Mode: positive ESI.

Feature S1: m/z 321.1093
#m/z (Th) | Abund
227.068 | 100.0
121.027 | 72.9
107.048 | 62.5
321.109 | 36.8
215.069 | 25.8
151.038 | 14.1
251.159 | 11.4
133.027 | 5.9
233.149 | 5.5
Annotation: C20H17O4+; most likely C20H16O4 as [M+H]+. No structure assigned. Confidence 0.89. Observed at 557 s.
Peak assignments: 107.048 = C7H7O+; 121.027 = C7H5O2+; 133.027 = C8H5O2+; 151.038 = C8H7O3+; 215.069 = C13H11O3+; 227.068 = C14H11O3+ (loss of C6H6O); 321.109 = C20H17O4+ (precursor)

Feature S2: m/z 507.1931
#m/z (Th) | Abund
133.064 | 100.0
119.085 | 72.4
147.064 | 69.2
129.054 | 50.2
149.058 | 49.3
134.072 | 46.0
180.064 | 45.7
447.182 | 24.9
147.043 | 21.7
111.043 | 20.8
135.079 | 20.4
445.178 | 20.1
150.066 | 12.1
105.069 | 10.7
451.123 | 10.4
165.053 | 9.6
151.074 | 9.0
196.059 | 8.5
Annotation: Tentative formulas, best first: C24H31N2O10+, score 0.38. By mass alone: 129.054 C6H9O3+, 119.085 C9H11+, 111.043 C6H7O2+, 105.069 C8H9+. Observed at 536 s.

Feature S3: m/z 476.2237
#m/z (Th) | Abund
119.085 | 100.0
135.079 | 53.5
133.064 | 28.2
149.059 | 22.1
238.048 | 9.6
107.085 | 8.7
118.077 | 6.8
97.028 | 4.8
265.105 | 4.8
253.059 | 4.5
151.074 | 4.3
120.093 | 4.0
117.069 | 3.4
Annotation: Tentative formulas, best first: C25H34NO8+, score 0.81. The first would be C25H30O8 as [M+NH4]+. Under C25H34NO8+: fragments: 265.105 C14H17O5+, 238.048 C14H8NO3+, 151.074 C9H11O2+, 149.059 C9H9O2+, 135.079 C9H11O+, 133.064 C9H9O+, 119.085 C9H11+, 107.085 C8H11+, 97.028 C5H5O2+. Observed at 560 s.

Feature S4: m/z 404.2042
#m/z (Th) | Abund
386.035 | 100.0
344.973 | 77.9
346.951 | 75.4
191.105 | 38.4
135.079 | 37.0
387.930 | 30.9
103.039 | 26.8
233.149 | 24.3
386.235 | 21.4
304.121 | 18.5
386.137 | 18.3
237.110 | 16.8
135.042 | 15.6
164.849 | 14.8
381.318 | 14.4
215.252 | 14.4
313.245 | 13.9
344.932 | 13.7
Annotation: Best ion formula, uncertain: C22H30NO6+. Observed at 574 s.

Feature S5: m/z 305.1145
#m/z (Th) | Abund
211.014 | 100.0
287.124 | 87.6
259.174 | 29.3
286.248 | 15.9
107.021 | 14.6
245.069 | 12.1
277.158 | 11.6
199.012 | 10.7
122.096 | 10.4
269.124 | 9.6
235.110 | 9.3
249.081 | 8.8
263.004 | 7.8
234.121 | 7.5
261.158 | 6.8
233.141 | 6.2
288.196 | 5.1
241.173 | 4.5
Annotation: Ion formula C20H17O3+; adduct and structure open. A better scan would help confirm this. Much of the strong signal is not assigned to this ion. Observed at 557 s.

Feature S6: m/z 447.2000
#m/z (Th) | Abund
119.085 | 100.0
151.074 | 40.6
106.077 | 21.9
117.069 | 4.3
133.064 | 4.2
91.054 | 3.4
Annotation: C24H31O8+; most likely C24H30O8 as [M+H]+. No structure assigned. Confidence 0.72. Observed at 519 s.
Peak assignments: 106.077 = C8H10+•; 117.069 = C9H9+; 119.085 = C9H11+; 133.064 = C9H9O+; 151.074 = C9H11O2+
Ranked candidates for C24H30O8 [M+H]+: COc1ccc(C2OC3COC(c4ccc(C)c(C)c4)OC3C(C(O)CO)O2)cc1OC (0.13); COc1ccc(C2OCC3OC(c4ccc(C)c(C)c4)OC(C(O)CO)C3O2)cc1OC (0.09); none of these (0.78)

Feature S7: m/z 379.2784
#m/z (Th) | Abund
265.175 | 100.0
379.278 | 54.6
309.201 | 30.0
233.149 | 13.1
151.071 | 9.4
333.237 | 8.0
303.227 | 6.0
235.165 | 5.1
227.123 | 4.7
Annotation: Tentative formulas, best first: C21H40NaO4+, score 0.22. Observed at 558 s.

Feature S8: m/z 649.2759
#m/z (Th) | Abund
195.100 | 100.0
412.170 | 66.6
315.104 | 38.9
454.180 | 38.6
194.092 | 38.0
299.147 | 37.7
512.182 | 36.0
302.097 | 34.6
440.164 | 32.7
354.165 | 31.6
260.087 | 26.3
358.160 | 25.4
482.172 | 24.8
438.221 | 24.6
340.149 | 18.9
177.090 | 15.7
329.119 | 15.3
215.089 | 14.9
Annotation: Tentative formulas, best first: C28H45N2O15+, score 0.09. Observed at 588 s.

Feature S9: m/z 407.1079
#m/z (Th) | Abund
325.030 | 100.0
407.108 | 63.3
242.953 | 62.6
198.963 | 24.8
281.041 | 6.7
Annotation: Tentative formulas, best first: C17H20N4O6P+, score 0.17; C16H24O10P+, score 0.11; C15H23N2O9S+, score 0.11. Observed at 504 s.

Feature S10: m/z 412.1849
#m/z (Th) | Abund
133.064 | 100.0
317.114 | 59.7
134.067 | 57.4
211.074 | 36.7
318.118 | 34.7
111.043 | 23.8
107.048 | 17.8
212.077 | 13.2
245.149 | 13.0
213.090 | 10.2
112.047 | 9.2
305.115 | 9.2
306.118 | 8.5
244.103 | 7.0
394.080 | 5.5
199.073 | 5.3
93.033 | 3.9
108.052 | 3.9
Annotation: Ion formula C21H31ClNO5+; adduct and structure open. Likely class: Benzene and substituted derivatives. A better scan would help confirm this. Confidence 0.96. Observed at 549 s.
Peak assignments: 107.048 = C7H7O+; 111.043 = C6H7O2+; 133.064 = C9H9O+; 199.073 = C13H11O2+; 211.074 = C14H11O2+; 213.090 = C14H13O2+; 317.114 = C18H20ClNO2+•

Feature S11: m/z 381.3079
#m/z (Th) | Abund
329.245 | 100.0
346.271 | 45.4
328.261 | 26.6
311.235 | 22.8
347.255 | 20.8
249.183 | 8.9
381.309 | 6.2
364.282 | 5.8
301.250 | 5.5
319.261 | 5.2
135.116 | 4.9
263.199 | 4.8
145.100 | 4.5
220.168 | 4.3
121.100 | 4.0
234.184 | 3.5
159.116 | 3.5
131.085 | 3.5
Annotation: Tentative formulas, best first: C22H41N2O3+, score 0.78. The first would be C22H40N2O3 as [M+H]+. Under C22H41N2O3+: assigned ions: 364.282 C22H38NO3+, 346.271 C22H36NO2+, 328.261 C22H34NO+, 319.261 C21H35O2+, 301.250 C21H33O+, 263.199 C17H27O2+, 249.183 C16H25O2+, 220.168 C14H22NO+, 145.100 C11H13+, 135.116 C10H15+, 121.100 C9H13+. Losses from the precursor: H2O + NH3 to 346.271. Observed at 578 s.

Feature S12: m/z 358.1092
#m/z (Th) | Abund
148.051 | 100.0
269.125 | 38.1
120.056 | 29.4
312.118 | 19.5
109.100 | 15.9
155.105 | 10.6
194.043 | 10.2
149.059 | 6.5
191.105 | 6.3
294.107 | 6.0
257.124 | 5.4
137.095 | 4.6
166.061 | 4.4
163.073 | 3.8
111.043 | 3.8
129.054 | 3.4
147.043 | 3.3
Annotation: By mass alone: 155.105 C9H15O2+, 109.100 C8H13+. Observed at 582 s.

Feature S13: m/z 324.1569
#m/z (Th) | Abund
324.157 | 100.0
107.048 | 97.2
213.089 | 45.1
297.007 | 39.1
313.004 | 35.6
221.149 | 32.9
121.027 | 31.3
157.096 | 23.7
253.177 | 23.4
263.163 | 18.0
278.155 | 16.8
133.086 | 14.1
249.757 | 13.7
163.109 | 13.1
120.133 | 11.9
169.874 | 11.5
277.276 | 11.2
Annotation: Best ion formula, uncertain: C20H22NO3+. Observed at 496 s.

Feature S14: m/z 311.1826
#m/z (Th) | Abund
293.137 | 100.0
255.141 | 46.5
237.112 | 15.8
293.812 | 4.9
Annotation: Best ion formula, uncertain: C17H27O5+. A better scan would help confirm this. Much of the strong signal is not assigned to this ion. Observed at 565 s.

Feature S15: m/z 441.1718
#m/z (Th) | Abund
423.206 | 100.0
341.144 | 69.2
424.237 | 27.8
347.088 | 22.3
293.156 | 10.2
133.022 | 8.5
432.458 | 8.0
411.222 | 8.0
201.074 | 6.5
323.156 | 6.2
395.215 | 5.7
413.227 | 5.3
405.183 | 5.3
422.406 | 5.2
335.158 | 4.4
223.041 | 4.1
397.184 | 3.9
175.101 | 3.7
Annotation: Best ion formula, uncertain: C21H29O10+. A better scan would help confirm this. Much of the strong signal is not assigned to this ion. Observed at 531 s.

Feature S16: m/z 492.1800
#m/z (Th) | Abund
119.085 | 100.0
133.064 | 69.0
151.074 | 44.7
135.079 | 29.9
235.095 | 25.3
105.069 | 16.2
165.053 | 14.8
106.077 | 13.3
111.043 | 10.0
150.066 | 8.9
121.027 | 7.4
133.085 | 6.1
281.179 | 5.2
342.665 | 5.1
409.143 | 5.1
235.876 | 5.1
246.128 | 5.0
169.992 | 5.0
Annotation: Tentative formulas, best first: C28H30NO5S+, score 0.72. Under C28H30NO5S+: fragments: 409.143 C24H25O4S+, 235.095 C13H15O4+, 165.053 C9H9O3+, 151.074 C9H11O2+, 135.079 C9H11O+, 133.064 C9H9O+, 121.027 C7H5O2+, 119.085 C9H11+, 111.043 C6H7O2+, 105.069 C8H9+. Observed at 580 s.

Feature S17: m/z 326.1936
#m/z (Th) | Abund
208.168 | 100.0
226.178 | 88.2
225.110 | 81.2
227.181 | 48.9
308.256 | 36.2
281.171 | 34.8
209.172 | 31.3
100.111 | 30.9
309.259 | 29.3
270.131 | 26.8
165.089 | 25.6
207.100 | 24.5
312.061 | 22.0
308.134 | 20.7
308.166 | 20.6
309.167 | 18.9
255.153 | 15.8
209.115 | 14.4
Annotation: Best ion formula, uncertain: C17H28NO5+. Confidence 0.59. Observed at 594 s.
Peak assignments: 100.111 = C6H14N+; 165.089 = C10H13O2+; 207.100 = C12H15O3+; 208.168 = C13H22NO+; 209.115 = C12H17O3+; 225.110 = C12H17O4+; 226.178 = C13H24NO2+; 270.131 = C13H20NO5+ (loss of C4H8); 281.171 = C16H25O4+ (loss of CH3NO); 309.167 = C17H25O5+ (loss of NH3)

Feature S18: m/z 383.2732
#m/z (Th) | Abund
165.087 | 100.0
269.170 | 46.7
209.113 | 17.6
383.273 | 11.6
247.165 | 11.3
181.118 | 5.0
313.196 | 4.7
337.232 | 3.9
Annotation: Tentative formulas, best first: C20H40NaO5+, score 0.15. Observed at 482 s.

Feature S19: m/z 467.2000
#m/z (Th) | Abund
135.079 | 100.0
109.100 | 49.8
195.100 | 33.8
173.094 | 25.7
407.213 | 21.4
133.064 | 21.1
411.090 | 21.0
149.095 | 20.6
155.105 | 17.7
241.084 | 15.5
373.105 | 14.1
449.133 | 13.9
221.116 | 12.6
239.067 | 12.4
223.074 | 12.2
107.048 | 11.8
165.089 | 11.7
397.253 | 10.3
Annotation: Tentative formulas, best first: C25H32NaO7+, score 0.09. By mass alone: 149.095 C10H13O+, 135.079 C9H11O+, 109.100 C8H13+. Observed at 568 s.

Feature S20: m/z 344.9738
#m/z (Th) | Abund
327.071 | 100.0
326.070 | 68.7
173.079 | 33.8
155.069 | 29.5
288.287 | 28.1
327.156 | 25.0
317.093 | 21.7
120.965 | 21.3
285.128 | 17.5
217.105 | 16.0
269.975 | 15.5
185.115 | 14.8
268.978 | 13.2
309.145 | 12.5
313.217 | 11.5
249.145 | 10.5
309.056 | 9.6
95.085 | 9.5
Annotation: By mass alone: 95.085 C7H11+. Observed at 495 s.

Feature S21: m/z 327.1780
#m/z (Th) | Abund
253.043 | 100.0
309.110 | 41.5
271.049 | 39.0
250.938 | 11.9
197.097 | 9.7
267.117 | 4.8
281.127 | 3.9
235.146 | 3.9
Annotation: Best ion formula, uncertain: C17H27O6+. A better scan would help confirm this. Much of the strong signal is not assigned to this ion. Observed at 549 s.

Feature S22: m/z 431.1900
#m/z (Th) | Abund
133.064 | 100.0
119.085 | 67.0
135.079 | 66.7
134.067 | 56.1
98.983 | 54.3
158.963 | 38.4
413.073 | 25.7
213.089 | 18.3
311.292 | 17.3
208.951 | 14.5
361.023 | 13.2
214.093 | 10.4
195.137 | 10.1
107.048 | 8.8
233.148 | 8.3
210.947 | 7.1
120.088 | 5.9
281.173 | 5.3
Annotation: By mass alone: 119.085 C9H11+, 107.048 C7H7O+. Observed at 551 s.

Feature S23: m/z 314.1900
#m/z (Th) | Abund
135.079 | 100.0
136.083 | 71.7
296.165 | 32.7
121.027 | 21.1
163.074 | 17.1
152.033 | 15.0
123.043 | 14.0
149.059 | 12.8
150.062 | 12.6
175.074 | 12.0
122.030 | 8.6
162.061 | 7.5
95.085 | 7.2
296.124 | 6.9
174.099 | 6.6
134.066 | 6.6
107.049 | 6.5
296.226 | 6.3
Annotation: By mass alone: 135.079 C9H11O+, 123.043 C7H7O2+, 107.049 C7H7O+, 95.085 C7H11+. Observed at 589 s.

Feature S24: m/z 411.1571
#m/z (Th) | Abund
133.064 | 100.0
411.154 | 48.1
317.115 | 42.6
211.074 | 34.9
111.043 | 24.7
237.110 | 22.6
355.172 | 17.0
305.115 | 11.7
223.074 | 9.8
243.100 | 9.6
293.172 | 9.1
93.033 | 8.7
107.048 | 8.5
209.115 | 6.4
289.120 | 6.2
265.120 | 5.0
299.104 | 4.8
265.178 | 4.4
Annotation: Tentative formulas, best first: C24H27O4S+, score 0.16. By mass alone: 111.043 C6H7O2+, 107.048 C7H7O+, 93.033 C6H5O+. Observed at 566 s.

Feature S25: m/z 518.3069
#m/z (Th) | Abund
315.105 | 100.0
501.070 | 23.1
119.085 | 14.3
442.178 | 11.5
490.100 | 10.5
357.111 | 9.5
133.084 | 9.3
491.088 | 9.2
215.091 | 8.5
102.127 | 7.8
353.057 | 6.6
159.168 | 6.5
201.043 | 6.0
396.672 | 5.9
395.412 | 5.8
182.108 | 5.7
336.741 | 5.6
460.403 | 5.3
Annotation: By mass alone: 119.085 C9H11+, 102.127 C6H16N+. Observed at 485 s.

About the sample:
Species: Homo sapiens
Mass spectrometer: LTQ Orbitrap Velos
Preparation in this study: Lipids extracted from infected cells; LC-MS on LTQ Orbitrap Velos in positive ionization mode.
Run details: treatment: icSARS-CoV delta ORF6 mutant infection; strain: 2B4; material: cells; dose: MOI 5; time: 48 h post-infection; method: lipidomics, positive ionization, LTQ Orbitrap Velos
Title: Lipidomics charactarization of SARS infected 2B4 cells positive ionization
Tags: proteomics
